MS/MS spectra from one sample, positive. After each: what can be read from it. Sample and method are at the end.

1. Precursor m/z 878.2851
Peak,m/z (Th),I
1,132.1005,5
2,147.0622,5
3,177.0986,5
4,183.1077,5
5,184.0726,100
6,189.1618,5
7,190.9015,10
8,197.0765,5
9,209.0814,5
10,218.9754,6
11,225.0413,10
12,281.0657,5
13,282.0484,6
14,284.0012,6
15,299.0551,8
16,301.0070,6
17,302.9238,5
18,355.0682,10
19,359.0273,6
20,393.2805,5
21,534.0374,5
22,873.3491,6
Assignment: Reads as siloxane background ion. This scan alone may not settle the call. It comes off at 9.4 min.

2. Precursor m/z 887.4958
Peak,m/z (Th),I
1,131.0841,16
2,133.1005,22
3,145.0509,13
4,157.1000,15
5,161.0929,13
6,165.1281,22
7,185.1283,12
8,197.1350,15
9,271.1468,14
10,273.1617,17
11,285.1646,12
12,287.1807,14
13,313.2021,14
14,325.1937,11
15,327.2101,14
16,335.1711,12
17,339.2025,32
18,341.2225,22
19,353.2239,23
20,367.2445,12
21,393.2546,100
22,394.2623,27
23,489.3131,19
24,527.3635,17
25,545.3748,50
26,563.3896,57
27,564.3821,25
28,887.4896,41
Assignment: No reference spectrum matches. No formula scored well. Mass differences fit C12H20O10 to 563.3896. Fragments with one fitting formula: 165.1281 C11H17O+, 145.0509 C7H5N4+. It comes off at 5.6 min.

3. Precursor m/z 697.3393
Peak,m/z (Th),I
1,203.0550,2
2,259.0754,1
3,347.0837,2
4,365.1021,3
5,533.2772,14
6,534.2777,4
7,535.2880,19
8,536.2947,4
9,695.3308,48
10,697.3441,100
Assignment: Best ion formula, uncertain: C33H54NaO14+. This scan alone may not settle the call. It comes off at 5.2 min.

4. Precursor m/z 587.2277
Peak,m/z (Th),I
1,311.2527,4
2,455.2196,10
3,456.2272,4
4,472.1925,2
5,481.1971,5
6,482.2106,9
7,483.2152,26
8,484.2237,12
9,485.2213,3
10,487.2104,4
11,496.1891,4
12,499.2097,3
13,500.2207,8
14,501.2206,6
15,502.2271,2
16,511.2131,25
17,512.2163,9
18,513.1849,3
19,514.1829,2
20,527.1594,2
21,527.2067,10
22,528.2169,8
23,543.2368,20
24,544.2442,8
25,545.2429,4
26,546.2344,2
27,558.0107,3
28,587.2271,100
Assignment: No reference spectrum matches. No formula scored well. Mass differences fit CO2 to 543.2368, C2H4O2 to 527.2067. It comes off at 6.8 min.

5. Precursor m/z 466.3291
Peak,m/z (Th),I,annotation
1,132.0332,6,
2,135.0812,7,C9H11O+
3,145.1008,6,C11H13+
4,155.0095,5,
5,163.0830,6,
6,223.8843,6,
7,235.2104,6,
8,288.0962,6,
9,288.1897,6,
10,294.2589,5,
11,294.3161,100,C20H40N+ (C3H9O6P lost)
12,295.3188,50,
13,312.3233,18,
14,313.3317,12,
15,318.1307,5,
16,371.1751,5,
17,391.1805,5,
18,392.2871,6,
19,392.3327,5,
20,403.2890,5,
21,448.3164,6,
Assignment: Tentatively the lipid LPE O-18:1 (C23H48NO6P, [M+H]+). This scan alone may not settle the call. It comes off at 6.7 min.

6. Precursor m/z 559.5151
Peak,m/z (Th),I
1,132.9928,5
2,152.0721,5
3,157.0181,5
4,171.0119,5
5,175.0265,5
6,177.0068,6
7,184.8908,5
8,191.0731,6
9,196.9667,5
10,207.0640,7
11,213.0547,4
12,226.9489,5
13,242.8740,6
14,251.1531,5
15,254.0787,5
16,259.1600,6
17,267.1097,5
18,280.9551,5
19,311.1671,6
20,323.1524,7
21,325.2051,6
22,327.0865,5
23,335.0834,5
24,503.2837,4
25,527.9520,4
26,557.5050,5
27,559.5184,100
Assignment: Best ion formula, uncertain: C34H68N2NaO2+. Another ion of the same compound would help confirm this. It comes off at 10.4 min.

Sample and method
Study organism: Coral
Acquired on: Q Exactive
Project: Coral Organelles
Keywords: Coral, non-targted metabolomics
